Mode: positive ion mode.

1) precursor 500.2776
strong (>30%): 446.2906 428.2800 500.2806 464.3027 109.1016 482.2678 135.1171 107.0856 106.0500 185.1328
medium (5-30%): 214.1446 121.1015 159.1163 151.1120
By mass alone: 151.1120 C10H15O+, 135.1171 C10H15+, 121.1015 C9H13+, 109.1016 C8H13+, 107.0856 C8H11+, 106.0500 C3H8NO3+. tR 10.2 min.

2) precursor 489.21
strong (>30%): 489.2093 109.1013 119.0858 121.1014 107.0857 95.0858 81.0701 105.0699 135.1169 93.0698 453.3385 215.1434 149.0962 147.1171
By mass alone: 135.1169 C10H15+, 121.1014 C9H13+, 119.0858 C9H11+, 109.1013 C8H13+, 107.0857 C8H11+, 105.0699 C8H9+, 95.0858 C7H11+, 81.0701 C6H9+. tR 10.5 min.

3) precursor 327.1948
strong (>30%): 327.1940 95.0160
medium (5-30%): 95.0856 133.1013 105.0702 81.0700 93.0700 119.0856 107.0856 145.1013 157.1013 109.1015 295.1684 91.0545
By mass alone: 119.0856 C9H11+, 109.1015 C8H13+, 107.0856 C8H11+, 105.0702 C8H9+, 95.0856 C7H11+, 93.0700 C7H9+, 91.0545 C7H7+, 81.0700 C6H9+. tR 10.6 min.

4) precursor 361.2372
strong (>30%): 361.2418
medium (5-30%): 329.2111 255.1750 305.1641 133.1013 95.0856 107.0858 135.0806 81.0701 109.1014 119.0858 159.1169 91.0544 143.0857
By mass alone: 159.1169 C12H15+, 135.0806 C9H11O+, 119.0858 C9H11+, 109.1014 C8H13+, 107.0858 C8H11+, 95.0856 C7H11+, 91.0544 C7H7+, 81.0701 C6H9+. tR 10.7 min.

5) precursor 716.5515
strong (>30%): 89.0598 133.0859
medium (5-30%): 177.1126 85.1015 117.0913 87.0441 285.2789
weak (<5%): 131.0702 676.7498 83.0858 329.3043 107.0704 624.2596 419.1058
By mass alone: 117.0913 C6H13O2+, 89.0598 C4H9O2+, 87.0441 C4H7O2+, 85.1015 C6H13+. tR 11.3 min.

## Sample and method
Source given for the study: environmental samples
Acquired on: Q Exactive
Latitude and longitude as deposited: 34.85 N, 121.43 W
Extract: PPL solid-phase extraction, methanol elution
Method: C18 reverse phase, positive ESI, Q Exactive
Material: seawater dissolved organic matter
Data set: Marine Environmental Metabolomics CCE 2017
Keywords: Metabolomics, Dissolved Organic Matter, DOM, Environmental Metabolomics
